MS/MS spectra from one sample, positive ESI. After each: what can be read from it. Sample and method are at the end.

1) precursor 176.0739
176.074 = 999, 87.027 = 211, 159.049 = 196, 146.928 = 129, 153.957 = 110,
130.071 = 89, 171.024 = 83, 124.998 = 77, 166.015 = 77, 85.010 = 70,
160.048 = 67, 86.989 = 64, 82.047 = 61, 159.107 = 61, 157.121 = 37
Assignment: Best ion formula, uncertain: C7H14NO2S+. RT 1.5 min.

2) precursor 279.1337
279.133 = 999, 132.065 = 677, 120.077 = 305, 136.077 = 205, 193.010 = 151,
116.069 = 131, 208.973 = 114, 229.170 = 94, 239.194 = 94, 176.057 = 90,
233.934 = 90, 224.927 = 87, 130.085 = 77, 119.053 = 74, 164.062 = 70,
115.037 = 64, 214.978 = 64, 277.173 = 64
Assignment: [M+H]+ of C14H18N2O4; a weak lead is NC(Cc1ccccc1)C(=O)N1CC(O)CC1C(=O)O or something close to it. RT 1.6 min.

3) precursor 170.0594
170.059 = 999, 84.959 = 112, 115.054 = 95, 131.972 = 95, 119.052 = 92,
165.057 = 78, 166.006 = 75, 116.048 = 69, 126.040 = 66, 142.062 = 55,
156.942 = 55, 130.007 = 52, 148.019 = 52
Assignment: Best ion formula, uncertain: C11H8NO+. A better scan would help confirm this. RT 1.6 min.

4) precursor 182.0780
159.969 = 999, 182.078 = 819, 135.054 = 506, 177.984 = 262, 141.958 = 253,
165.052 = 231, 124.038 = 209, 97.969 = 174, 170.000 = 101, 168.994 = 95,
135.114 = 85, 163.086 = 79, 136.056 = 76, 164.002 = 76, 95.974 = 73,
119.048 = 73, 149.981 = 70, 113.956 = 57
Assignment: Best ion formula, uncertain: C7H13NNaO3+. Another ion of the same compound would help confirm this. Some main peaks are unassigned, so the spectrum may be mixed. RT 1.7 min.

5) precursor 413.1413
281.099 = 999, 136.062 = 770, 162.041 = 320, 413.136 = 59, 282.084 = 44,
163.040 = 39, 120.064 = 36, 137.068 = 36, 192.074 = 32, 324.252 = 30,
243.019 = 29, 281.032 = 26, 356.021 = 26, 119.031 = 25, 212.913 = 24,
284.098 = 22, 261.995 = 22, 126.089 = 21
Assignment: Tentatively N6-Threonylcarbamoyladenosine, CC(O)C(NC(=O)Nc1ncnc2c1ncn2C1OC(CO)C(O)C1O)C(=O)O (C15H20N6O8, [M+H]+). RT 1.7 min.
Peak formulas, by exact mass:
- 282.084 C10H12N5O5+
Chance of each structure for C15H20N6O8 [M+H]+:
- N6-Threonylcarbamoyladenosine, CC(O)C(NC(=O)Nc1ncnc2c1ncn2C1OC(CO)C(O)C1O)C(=O)O 0.63
- other 0.37

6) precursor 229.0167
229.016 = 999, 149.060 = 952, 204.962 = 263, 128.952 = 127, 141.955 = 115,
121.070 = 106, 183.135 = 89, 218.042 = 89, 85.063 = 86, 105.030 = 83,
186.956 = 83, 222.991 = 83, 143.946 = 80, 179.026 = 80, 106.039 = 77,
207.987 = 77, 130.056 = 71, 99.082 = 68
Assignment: Mass differences fit SO3 to 149.060. RT 1.8 min.

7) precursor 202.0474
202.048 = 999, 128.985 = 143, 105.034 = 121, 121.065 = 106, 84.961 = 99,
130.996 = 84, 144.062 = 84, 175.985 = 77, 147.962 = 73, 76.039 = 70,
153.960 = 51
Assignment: Composition C9H9NNaO3+; not identified further. Another ion of the same compound would help confirm this. RT 1.8 min.

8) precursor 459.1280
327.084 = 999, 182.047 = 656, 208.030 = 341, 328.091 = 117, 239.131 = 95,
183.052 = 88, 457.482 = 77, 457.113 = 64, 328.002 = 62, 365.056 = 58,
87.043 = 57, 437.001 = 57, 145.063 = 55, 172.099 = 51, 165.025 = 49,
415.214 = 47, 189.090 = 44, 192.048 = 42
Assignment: Best ion formula, uncertain: C16H23N6O8S+. RT 1.8 min.
Peak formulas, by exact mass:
- 87.043 C4H7O2+
- 192.048 C10H10NOS+
- 365.056 C14H13N4O6S+ (loss of C2H10N2O2)
Chance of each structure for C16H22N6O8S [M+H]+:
- CSc1nc(NC(=O)NC(C(=O)O)C(C)O)c2ncn(C3OC(CO)C(O)C3O)c2n1 0.44
- other 0.56

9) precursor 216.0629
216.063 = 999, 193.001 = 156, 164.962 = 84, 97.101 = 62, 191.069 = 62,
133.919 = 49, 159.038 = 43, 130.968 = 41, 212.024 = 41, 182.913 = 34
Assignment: Composition C10H11NNaO3+; not identified further. Another ion of the same compound would help confirm this. RT 1.9 min.

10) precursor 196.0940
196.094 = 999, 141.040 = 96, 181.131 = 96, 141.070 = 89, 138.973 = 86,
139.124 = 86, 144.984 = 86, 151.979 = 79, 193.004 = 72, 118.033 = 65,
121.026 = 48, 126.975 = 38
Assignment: Composition C8H15NNaO3+; not identified further. Another ion of the same compound would help confirm this. RT 2.0 min.

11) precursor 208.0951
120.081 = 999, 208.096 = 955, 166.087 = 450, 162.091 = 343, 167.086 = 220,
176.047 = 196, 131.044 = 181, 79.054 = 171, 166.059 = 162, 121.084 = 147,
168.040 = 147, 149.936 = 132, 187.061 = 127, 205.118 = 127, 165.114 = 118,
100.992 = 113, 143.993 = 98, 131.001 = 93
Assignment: No annotation. RT 2.0 min.

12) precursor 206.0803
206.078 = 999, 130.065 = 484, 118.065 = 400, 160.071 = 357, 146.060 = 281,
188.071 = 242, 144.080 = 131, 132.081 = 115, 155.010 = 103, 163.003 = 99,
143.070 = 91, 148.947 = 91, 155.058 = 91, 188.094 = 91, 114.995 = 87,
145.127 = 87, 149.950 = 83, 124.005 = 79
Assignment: Mass differences fit H2O to 188.071, C2H4O2 to 146.060, C2H2O3 to 132.081. RT 2.1 min.

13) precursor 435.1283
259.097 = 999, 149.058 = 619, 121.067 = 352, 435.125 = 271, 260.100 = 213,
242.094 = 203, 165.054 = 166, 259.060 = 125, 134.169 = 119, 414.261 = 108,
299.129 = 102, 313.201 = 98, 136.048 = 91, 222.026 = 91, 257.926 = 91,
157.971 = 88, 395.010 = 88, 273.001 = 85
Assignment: Best ion formula, uncertain: C21H23O10+. RT 2.3 min.
Peak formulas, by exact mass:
- 165.054 C9H9O3+
- 242.094 C15H14O3+•
- 259.060 C14H11O5+
- 259.097 C15H15O4+
- 299.129 C18H19O4+
- 435.125 precursor
Chance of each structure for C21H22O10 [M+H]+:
- O=C(CCc1cccc(OC2OC(C(=O)O)C(O)C(O)C2O)c1)c1cc(O)ccc1O 0.21
- other 0.79

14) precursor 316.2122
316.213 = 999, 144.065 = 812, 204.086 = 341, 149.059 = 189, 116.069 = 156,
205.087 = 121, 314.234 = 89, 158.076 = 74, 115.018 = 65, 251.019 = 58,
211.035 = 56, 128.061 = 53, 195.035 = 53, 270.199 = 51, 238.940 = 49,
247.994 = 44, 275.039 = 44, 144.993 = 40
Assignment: Likely formula C16H29NO5 ([M+H]+, ion C16H30NO5+). RT 2.5 min.
Peak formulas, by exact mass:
- 144.065 C6H10NO3+
- 149.059 C9H9O2+
- 204.086 C8H14NO5+

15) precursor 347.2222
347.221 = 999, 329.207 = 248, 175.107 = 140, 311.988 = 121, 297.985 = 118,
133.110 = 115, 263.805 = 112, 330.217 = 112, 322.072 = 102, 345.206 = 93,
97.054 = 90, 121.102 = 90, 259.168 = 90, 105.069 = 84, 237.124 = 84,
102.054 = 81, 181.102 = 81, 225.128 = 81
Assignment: Best ion formula, uncertain: C21H31O4+. RT 2.7 min.

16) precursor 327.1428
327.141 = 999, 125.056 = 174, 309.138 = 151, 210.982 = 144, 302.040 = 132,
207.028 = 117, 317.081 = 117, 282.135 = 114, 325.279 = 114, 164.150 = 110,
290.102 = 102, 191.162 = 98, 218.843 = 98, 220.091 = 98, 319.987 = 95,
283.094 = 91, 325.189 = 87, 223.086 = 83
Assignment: Best ion formula, uncertain: C14H24NaO7+. Another ion of the same compound would help confirm this. RT 2.9 min.

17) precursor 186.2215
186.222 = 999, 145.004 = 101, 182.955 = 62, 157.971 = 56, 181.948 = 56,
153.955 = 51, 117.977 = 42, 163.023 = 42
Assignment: Best ion formula, uncertain: C12H28N+. RT 3.0 min.

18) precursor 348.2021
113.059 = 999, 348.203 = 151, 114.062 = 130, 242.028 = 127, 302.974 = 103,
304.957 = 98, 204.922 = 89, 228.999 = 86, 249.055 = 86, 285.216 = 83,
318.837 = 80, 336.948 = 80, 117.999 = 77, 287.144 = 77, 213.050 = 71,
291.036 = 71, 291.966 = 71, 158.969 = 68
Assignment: Best ion formula, uncertain: C16H30NO7+. RT 3.0 min.
Peak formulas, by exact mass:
- 113.059 C6H9O2+
- 348.203 precursor

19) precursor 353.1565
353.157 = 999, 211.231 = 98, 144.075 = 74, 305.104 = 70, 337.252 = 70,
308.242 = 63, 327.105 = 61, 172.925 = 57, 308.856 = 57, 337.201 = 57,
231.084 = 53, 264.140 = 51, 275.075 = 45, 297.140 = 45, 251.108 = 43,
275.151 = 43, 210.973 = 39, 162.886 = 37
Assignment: Best ion formula, uncertain: C16H26NaO7+. Another ion of the same compound would help confirm this. RT 3.0 min.

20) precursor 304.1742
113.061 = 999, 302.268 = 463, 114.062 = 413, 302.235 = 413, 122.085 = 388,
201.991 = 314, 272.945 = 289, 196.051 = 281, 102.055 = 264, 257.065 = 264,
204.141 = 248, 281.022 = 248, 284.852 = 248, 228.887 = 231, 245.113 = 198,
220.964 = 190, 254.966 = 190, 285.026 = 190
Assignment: Best ion formula, uncertain: C14H26NO6+. A better scan would help confirm this. RT 3.0 min.

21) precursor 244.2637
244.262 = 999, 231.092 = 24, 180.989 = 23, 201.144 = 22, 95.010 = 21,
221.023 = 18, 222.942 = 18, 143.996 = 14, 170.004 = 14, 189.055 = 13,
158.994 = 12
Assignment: Best ion formula, uncertain: C15H34NO+. RT 3.0 min.

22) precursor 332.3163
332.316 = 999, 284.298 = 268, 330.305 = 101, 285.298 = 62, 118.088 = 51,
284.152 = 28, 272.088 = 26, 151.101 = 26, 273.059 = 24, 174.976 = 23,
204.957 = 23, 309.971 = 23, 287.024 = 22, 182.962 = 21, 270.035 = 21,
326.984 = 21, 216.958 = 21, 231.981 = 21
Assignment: Best ion formula, uncertain: C19H42NO3+. RT 3.8 min.
Peak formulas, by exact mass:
- 284.298 C18H38NO+ (loss of CH4O2)
- 332.316 precursor

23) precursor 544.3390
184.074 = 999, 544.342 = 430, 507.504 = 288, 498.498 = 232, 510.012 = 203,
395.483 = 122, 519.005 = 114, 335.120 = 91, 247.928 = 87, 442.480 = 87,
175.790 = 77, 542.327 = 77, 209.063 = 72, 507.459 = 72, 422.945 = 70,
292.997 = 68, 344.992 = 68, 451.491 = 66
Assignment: A weak lead: LPC 20:4, C28H50NO7P, [M+H]+. RT 3.8 min.
Peak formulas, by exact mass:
- 184.074 C5H15NO4P+
- 544.342 precursor

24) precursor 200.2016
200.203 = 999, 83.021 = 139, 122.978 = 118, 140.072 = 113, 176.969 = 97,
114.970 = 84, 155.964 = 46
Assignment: Best ion formula, uncertain: C12H26NO+. RT 3.8 min.

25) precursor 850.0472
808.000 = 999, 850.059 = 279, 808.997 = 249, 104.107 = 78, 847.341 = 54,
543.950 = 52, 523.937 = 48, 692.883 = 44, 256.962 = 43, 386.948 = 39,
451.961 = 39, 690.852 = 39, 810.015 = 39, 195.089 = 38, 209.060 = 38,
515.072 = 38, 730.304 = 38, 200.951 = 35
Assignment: Mass differences fit C3H6 to 808.000. RT 3.8 min.

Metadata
Source: Mus musculus
Instrument: maXis
Study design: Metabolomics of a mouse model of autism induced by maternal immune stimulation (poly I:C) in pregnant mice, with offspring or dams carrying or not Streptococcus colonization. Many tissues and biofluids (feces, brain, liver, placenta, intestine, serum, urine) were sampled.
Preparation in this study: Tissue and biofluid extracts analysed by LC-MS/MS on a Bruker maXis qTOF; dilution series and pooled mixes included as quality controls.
Sample metadata: treatment: poly I:C, no Streptococcus; material: fluid
Data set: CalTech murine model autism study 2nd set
